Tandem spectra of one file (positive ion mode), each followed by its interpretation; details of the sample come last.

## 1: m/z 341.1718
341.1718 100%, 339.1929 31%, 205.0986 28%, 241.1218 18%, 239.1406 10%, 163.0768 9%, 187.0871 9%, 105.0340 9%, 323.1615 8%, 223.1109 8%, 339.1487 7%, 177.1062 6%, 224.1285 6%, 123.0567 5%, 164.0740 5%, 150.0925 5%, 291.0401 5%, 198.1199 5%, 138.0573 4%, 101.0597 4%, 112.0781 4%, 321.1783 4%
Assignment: Ion formula probably C16H25N2O6+. This spectrum alone may not be enough to confirm it. (p = 0.53). Eluted at 143 s.
Peak formulas, by exact mass: m/z 101.0597 C5H9O2+; m/z 105.0340 C7H5O+; m/z 123.0567 C6H7N2O+; m/z 138.0573 C7H8NO2+; m/z 150.0925 C9H12NO+ (loss of C7H13NO5); m/z 163.0768 C10H11O2+ (loss of C6H14N2O4); m/z 187.0871 C11H11N2O+ (loss of C5H14O5); m/z 205.0986 C11H13N2O2+ (loss of C5H12O4); m/z 223.1109 C11H15N2O3+ (loss of C5H10O3); m/z 224.1285 C12H18NO3+ (loss of C4H7NO3); m/z 239.1406 C12H19N2O3+ (loss of C4H6O3); m/z 241.1218 C11H17N2O4+ (loss of C5H8O2); m/z 323.1615 C16H23N2O5+ (loss of H2O); m/z 341.1718 C16H25N2O6+ (precursor)

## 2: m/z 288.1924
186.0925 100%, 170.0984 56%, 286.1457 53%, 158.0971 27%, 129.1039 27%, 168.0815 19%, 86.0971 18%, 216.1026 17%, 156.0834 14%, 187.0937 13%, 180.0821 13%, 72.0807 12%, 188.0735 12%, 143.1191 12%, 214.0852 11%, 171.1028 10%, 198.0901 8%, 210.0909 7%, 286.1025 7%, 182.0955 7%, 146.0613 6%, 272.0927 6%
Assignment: Ion formula probably C13H26N3O4+. This scan alone may not settle the call. Much of the strong signal is not assigned to this ion. Eluted at 144 s.

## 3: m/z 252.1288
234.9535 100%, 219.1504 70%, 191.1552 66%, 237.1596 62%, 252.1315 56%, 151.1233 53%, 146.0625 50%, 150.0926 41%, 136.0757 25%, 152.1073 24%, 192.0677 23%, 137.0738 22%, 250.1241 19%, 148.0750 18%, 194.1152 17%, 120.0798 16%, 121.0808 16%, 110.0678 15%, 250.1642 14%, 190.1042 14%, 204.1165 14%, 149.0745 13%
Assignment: No formula scored well. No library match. Eluted at 148 s.

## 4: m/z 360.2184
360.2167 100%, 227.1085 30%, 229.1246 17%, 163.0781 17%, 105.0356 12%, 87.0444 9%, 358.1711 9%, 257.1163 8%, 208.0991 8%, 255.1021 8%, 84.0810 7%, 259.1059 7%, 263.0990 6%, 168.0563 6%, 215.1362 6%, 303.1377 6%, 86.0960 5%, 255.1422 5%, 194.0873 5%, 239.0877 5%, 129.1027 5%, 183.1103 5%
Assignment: Small ions: 87.0444 C4H7O2+, 86.0960 C5H12N+, 84.0810 C5H10N+. No formula scored well. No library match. Eluted at 149 s.

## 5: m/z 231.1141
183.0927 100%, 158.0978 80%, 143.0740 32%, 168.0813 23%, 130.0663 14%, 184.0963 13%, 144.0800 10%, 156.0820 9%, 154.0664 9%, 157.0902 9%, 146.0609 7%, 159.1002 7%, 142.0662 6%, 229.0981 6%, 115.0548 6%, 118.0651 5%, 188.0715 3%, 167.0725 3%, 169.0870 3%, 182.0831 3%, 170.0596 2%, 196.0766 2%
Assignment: [M+H]+ of C13H14N2O2, probably Tetrahydroharman-3-carboxylic acid, CC1NC(C(=O)O)Cc2c1[nH]c1ccccc21. (p = 0.75). Eluted at 150 s.
Peak formulas, by exact mass: m/z 115.0548 C9H7+ (loss of C4H8N2O2); m/z 118.0651 C8H8N+ (loss of C5H7NO2); m/z 130.0663 C9H8N+ indolylmethyl (quinolinium); m/z 142.0662 C10H8N+ (loss of C3H7NO2); m/z 143.0740 C10H9N+•; m/z 146.0609 C9H8NO+ (loss of C4H7NO); m/z 154.0664 C11H8N+ (loss of C2H7NO2); m/z 156.0820 C11H10N+ (loss of C2H5NO2); m/z 158.0978 C11H12N+ (loss of C2H3NO2); m/z 168.0813 C12H10N+ (loss of CH5NO2); m/z 183.0927 C12H11N2+ (loss of CH4O2)
Candidates for C13H14N2O2 [M+H]+, with the chance of each: Tetrahydroharman-3-carboxylic acid, CC1NC(C(=O)O)Cc2c1[nH]c1ccccc21, p=75%; CC1NCC(C(=O)O)c2c1[nH]c1ccccc21, p=7%; none of these, p=18%

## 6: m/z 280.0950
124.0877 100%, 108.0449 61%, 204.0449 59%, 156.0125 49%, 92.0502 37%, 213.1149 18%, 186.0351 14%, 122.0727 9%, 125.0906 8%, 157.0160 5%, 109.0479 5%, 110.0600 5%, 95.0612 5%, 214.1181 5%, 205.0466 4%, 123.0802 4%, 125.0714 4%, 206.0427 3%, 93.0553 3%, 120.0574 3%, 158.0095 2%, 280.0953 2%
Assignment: Formula candidates: C12H14N3O5+ 0.63. Top candidate: [M+H]+ of C12H13N3O5. Under C12H14N3O5+: assigned ions: 124.0877 C6H10N3+, 122.0727 C6H8N3+, 110.0600 C6H8NO+, 108.0449 C6H6NO+, 95.0612 C5H7N2+, 92.0502 C6H6N+. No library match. Eluted at 152 s.

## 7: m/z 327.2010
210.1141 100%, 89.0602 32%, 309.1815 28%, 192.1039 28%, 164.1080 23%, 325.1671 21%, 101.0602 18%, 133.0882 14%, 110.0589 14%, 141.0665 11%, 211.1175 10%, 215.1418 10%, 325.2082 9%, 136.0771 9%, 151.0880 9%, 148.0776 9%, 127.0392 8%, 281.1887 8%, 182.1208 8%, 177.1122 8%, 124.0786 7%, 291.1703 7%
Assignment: Small ions: 141.0665 C6H9N2O2+, 89.0602 C4H9O2+. No formula scored well. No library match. Eluted at 153 s.

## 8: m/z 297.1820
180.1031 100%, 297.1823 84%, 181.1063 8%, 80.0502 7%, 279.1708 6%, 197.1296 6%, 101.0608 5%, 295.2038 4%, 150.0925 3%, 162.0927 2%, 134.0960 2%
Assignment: Ion formula probably C15H25N2O4+. This scan alone may not settle the call. (p = 0.80). Eluted at 158 s.
Peak formulas, by exact mass: m/z 80.0502 C5H6N+; m/z 101.0608 C5H9O2+ (loss of C10H16N2O2); m/z 180.1031 C10H14NO2+ (loss of C5H11NO2); m/z 197.1296 C10H17N2O2+ (loss of C5H8O2); m/z 279.1708 C15H23N2O3+ (loss of H2O); m/z 297.1823 C15H25N2O4+ (precursor)

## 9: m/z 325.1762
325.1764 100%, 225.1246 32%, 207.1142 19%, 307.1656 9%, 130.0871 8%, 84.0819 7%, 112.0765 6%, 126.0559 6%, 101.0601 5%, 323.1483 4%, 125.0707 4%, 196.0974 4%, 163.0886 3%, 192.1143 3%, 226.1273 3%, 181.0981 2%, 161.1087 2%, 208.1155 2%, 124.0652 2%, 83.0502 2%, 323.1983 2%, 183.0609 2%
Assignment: Ion formula probably C16H25N2O5+. (p = 0.80). Eluted at 161 s.
Peak formulas, by exact mass: m/z 83.0502 C5H7O+; m/z 84.0819 C5H10N+; m/z 101.0601 C5H9O2+; m/z 112.0765 C6H10NO+; m/z 126.0559 C6H8NO2+ (loss of C10H17NO3); m/z 130.0871 C6H12NO2+ (loss of C10H13NO3); m/z 161.1087 C10H13N2+ (loss of C6H12O5); m/z 163.0886 C9H11N2O+ (loss of C7H14O4); m/z 181.0981 C9H13N2O2+ (loss of C7H12O3); m/z 196.0974 C10H14NO3+ (loss of C6H11NO2); m/z 207.1142 C11H15N2O2+ (loss of C5H10O3); m/z 225.1246 C11H17N2O3+ (loss of C5H8O2); m/z 307.1656 C16H23N2O4+ (loss of H2O); m/z 325.1764 C16H25N2O5+ (precursor)

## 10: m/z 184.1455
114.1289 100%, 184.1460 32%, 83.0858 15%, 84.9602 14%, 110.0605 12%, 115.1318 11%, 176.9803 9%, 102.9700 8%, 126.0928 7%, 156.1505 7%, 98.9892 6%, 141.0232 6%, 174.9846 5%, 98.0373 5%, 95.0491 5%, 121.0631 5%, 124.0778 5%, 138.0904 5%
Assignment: C9H18N3O+; most likely C9H17N3O as [M+H]+. No structure assigned. (p = 0.82). Eluted at 162 s.
Peak formulas, by exact mass: m/z 83.0858 C6H11+ (loss of C3H7N3O); m/z 95.0491 C6H7O+ (loss of C3H11N3); m/z 110.0605 C6H8NO+ (loss of C3H10N2); m/z 114.1289 C7H16N+ (loss of C2H2N2O); m/z 124.0778 C7H10NO+ (loss of C2H8N2); m/z 126.0928 C7H12NO+ (loss of C2H6N2); m/z 156.1505 C8H18N3+ (loss of CO); m/z 184.1460 C9H18N3O+ (precursor)
Candidates for C9H17N3O [M+H]+, with the chance of each: CCCCCC1C(=O)N=C(N)N1C (in silico), p=16%; none of these, p=84%

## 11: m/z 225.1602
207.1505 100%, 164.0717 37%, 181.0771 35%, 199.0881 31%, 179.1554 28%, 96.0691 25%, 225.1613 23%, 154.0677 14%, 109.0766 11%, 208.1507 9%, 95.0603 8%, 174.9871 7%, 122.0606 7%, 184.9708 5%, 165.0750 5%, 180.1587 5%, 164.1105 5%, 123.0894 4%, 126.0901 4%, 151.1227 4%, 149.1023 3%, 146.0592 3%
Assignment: C12H21N2O2+; most likely C12H20N2O2 as [M+H]+. No structure assigned. This scan alone may not settle the call. (p = 0.88). Eluted at 165 s.
Peak formulas, by exact mass: m/z 95.0603 C5H7N2+ (loss of C7H14O2); m/z 109.0766 C6H9N2+ (loss of C6H12O2); m/z 122.0606 C7H8NO+ (loss of C5H13NO); m/z 179.1554 C11H19N2+ (loss of CH2O2); m/z 207.1505 C12H19N2O+ (loss of H2O); m/z 225.1613 C12H21N2O2+ (precursor)
Candidates for C12H20N2O2 [M+H]+, with the chance of each: 8-(1-methylimidazol-2-yl)octanoic acid, Cn1ccnc1CCCCCCCC(=O)O, p=40%; none of these, p=60%

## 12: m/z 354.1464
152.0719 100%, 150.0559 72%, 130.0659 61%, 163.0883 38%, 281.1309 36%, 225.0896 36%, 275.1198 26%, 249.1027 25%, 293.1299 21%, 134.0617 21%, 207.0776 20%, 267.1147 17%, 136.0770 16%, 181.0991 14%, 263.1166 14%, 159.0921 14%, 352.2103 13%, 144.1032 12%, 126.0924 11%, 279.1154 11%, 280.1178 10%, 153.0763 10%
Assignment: C19H20N3O4+; most likely C19H19N3O4 as [M+H]+. No structure assigned. (p = 0.85). Eluted at 165 s.
Peak formulas, by exact mass: m/z 126.0924 C7H12NO+; m/z 130.0659 C9H8N+; m/z 134.0617 C8H8NO+; m/z 136.0770 C8H10NO+; m/z 144.1032 C7H14NO2+; m/z 150.0559 C8H8NO2+; m/z 152.0719 C8H10NO2+; m/z 159.0921 C10H11N2+ (loss of C9H9NO4); m/z 163.0883 C9H11N2O+ (loss of C10H9NO3); m/z 181.0991 C9H13N2O2+ (loss of C10H7NO2); m/z 207.0776 C10H11N2O3+ (loss of C9H9NO); m/z 225.0896 C10H13N2O4+ (loss of C9H7N); m/z 249.1027 C16H13N2O+ (loss of C3H7NO3); m/z 263.1166 C14H17NO4+•; m/z 267.1147 C16H15N2O2+ (loss of C3H5NO2); m/z 275.1198 C18H15N2O+ (loss of CH5NO3); m/z 279.1154 C17H15N2O2+ (loss of C2H5NO2); m/z 281.1309 C17H17N2O2+ (loss of C2H3NO2); m/z 293.1299 C18H17N2O2+ (loss of CH3NO2)
Candidates for C19H19N3O4 [M+H]+, with the chance of each: Cc1ncc(CO)c(C2NC(C(=O)O)Cc3c2[nH]c2ccccc32)c1O, p=46%; Cc1ncc(CO)c(C=NC(Cc2c[nH]c3ccccc23)C(=O)O)c1O, p=9%; O=C(O)C1=CC(=CC=NC(Cc2c[nH]c3ccccc23)C(=O)O)CCN1, p=3%; none of these, p=42%

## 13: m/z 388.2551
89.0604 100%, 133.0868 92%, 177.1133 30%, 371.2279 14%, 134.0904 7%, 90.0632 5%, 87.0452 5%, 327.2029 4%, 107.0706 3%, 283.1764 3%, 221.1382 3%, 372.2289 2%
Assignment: [M+NH4]+ of C16H34O9, probably Octaethylene glycol, OCCOCCOCCOCCOCCOCCOCCOCCO. (p = 0.89). Eluted at 169 s.
Peak formulas, by exact mass: m/z 87.0452 C4H7O2+; m/z 89.0604 C4H9O2+; m/z 133.0868 C6H13O3+; m/z 177.1133 C8H17O4+; m/z 371.2279 C16H35O9+ (loss of NH3)
Candidates for C16H34O9 [M+NH4]+, with the chance of each: Octaethylene glycol, OCCOCCOCCOCCOCCOCCOCCOCCO, p=89%; none of these, p=11%

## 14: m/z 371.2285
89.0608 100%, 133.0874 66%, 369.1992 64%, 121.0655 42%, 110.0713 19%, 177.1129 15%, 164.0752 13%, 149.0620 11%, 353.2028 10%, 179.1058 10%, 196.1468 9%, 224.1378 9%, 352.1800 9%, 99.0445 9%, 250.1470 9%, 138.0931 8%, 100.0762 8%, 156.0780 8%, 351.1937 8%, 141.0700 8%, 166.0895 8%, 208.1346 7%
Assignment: [M+H]+ of C16H34O9; best candidate, uncertain: Octaethylene glycol, OCCOCCOCCOCCOCCOCCOCCOCCO. This scan alone may not settle the call. (p = 0.64). Eluted at 169 s.
Peak formulas, by exact mass: m/z 89.0608 C4H9O2+; m/z 99.0445 C5H7O2+; m/z 121.0655 C8H9O+; m/z 133.0874 C6H13O3+; m/z 141.0700 C11H9+; m/z 149.0620 C9H9O2+; m/z 177.1129 C8H17O4+ (loss of C8H18O5)
Candidates for C16H34O9 [M+H]+, with the chance of each: Octaethylene glycol, OCCOCCOCCOCCOCCOCCOCCOCCO, p=64%; none of these, p=36%

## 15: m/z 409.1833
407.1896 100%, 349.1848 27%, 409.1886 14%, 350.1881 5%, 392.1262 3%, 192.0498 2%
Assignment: Ion formula probably C16H34KO9+. Another ion of the same compound would help confirm this. Much of the strong signal is not assigned to this ion. Eluted at 170 s.

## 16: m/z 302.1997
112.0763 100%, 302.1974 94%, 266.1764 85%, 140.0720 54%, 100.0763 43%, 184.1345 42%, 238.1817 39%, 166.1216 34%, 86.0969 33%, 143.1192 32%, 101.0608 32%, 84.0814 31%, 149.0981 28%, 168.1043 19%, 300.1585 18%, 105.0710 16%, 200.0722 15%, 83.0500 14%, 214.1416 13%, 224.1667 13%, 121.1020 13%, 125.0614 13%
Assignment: C15H28NO5+; most likely C15H27NO5 as [M+H]+. No structure assigned. (p = 0.77). Eluted at 173 s.
Peak formulas, by exact mass: m/z 83.0500 C5H7O+; m/z 84.0814 C5H10N+; m/z 86.0969 C5H12N+; m/z 100.0763 C5H10NO+; m/z 101.0608 C5H9O2+; m/z 105.0710 C8H9+ (loss of C7H19NO5); m/z 112.0763 C6H10NO+ (loss of C9H18O4); m/z 121.1020 C9H13+ (loss of C6H15NO5); m/z 125.0614 C7H9O2+ (loss of C8H19NO3); m/z 140.0720 C7H10NO2+ (loss of C8H18O3); m/z 149.0981 C10H13O+ (loss of C5H15NO4); m/z 168.1043 C9H14NO2+ (loss of C6H14O3); m/z 184.1345 C10H18NO2+ (loss of C5H10O3); m/z 224.1667 C13H22NO2+ (loss of C2H6O3); m/z 238.1817 C14H24NO2+ (loss of CH2O2 + H2O); m/z 266.1764 C15H24NO3+ (loss of 2 H2O); m/z 302.1974 C15H28NO5+ (precursor)

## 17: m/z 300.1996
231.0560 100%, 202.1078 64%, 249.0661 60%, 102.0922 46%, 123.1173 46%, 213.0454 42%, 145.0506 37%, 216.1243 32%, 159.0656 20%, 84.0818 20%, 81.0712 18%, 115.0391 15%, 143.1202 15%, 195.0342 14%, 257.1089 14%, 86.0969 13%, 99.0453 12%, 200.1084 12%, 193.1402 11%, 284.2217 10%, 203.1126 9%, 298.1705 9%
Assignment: Small ions: 123.1173 C9H15+, 86.0969 C5H12N+, 84.0818 C5H10N+, 81.0712 C6H9+. No formula scored well. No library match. Eluted at 177 s.

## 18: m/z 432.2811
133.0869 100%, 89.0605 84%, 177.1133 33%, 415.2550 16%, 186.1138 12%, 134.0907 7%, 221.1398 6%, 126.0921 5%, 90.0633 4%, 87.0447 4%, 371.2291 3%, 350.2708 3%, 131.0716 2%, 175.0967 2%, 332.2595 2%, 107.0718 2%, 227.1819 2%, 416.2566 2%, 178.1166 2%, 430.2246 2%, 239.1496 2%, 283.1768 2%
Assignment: [M+NH4]+ of C18H38O10, probably Nonaethylene glycol, OCCOCCOCCOCCOCCOCCOCCOCCOCCO. (p = 0.86). Eluted at 177 s.
Peak formulas, by exact mass: m/z 87.0447 C4H7O2+; m/z 89.0605 C4H9O2+; m/z 133.0869 C6H13O3+; m/z 177.1133 C8H17O4+; m/z 186.1138 C9H16NO3+; m/z 221.1398 C10H21O5+; m/z 415.2550 C18H39O10+ (loss of NH3)
Candidates for C18H38O10 [M+NH4]+, with the chance of each: Nonaethylene glycol, OCCOCCOCCOCCOCCOCCOCCOCCOCCO, p=86%; none of these, p=14%

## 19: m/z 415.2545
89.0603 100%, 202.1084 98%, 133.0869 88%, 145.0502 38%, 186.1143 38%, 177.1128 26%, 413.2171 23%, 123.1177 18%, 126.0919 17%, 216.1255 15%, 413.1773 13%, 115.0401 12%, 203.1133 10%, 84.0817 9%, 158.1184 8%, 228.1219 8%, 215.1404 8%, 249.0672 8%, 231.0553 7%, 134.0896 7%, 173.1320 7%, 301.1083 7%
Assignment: [M+H]+ of C18H38O10; best candidate, uncertain: Nonaethylene glycol, OCCOCCOCCOCCOCCOCCOCCOCCOCCO. (p = 0.65). Eluted at 178 s.
Peak formulas, by exact mass: m/z 89.0603 C4H9O2+; m/z 115.0401 C5H7O3+; m/z 123.1177 C9H15+; m/z 133.0869 C6H13O3+; m/z 145.0502 C6H9O4+; m/z 177.1128 C8H17O4+
Candidates for C18H38O10 [M+H]+, with the chance of each: Nonaethylene glycol, OCCOCCOCCOCCOCCOCCOCCOCCOCCO, p=65%; none of these, p=35%

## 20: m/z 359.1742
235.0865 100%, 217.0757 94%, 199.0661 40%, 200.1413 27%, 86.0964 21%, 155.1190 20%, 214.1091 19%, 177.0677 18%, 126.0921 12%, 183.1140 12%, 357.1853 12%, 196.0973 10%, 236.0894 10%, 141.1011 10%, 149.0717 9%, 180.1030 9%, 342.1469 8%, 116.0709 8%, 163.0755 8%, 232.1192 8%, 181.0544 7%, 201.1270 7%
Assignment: Ion formula probably C18H23N4O4+. (p = 0.66). Eluted at 183 s.
Peak formulas, by exact mass: m/z 86.0964 C5H12N+; m/z 116.0709 C5H10NO2+; m/z 126.0921 C7H12NO+; m/z 149.0717 C8H9N2O+; m/z 155.1190 C8H15N2O+; m/z 177.0677 C9H9N2O2+ (loss of C9H14N2O2); m/z 180.1030 C10H14NO2+ (loss of C8H9N3O2); m/z 183.1140 C9H15N2O2+ (loss of C9H8N2O2); m/z 200.1413 C9H18N3O2+ (loss of C9H5NO2); m/z 214.1091 C10H16NO4+ (loss of C8H7N3); m/z 217.0757 C12H11NO3+•; m/z 235.0865 C12H13NO4+•; m/z 342.1469 C18H20N3O4+ (loss of NH3)

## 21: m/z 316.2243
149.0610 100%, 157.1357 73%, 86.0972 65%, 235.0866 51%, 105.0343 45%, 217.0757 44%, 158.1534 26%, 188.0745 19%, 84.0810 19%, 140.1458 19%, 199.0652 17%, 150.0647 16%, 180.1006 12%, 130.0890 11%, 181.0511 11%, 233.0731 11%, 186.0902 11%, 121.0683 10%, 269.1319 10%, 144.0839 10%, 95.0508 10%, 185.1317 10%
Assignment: C15H30N3O4+; most likely C15H29N3O4 as [M+H]+. No structure assigned. This scan alone may not settle the call. (p = 0.90). Eluted at 183 s.
Peak formulas, by exact mass: m/z 84.0810 C5H10N+; m/z 86.0972 C5H12N+; m/z 95.0508 C6H7O+; m/z 105.0343 C7H5O+; m/z 149.0610 C9H9O2+ (loss of C6H21N3O2); m/z 157.1357 C8H17N2O+ (loss of C7H13NO3); m/z 180.1006 C5H14N3O4+ (loss of C10H16)
Candidates for C15H29N3O4 [M+H]+, with the chance of each: Ala-Leu-Leu, CC(C)CC(NC(=O)C(CC(C)C)NC(=O)C(C)N)C(=O)O, p=10%; Ala-Leu-Ile, CCC(C)C(NC(=O)C(CC(C)C)NC(=O)C(C)N)C(=O)O, p=4%; Ala-Ile-Ile, CCC(C)C(NC(=O)C(NC(=O)C(C)N)C(C)CC)C(=O)O, p=3%; Ala-Ile-Leu, CCC(C)C(NC(=O)C(C)N)C(=O)NC(CC(C)C)C(=O)O, p=3%; none of these, p=80%

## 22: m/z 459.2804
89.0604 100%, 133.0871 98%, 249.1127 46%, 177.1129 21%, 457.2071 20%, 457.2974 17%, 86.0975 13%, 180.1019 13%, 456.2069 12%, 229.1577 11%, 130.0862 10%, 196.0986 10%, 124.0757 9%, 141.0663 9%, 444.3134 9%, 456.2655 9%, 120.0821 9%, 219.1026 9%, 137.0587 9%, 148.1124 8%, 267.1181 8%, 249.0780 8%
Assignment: Small ions: 120.0821 C8H10N+, 89.0604 C4H9O2+, 86.0975 C5H12N+. No formula scored well. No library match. Eluted at 186 s.

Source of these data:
Sample origin: Homo sapiens
MS platform: impact
Preparation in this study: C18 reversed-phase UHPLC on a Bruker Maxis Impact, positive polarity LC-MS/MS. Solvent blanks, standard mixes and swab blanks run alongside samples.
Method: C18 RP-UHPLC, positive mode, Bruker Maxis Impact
Material: Stool
Study: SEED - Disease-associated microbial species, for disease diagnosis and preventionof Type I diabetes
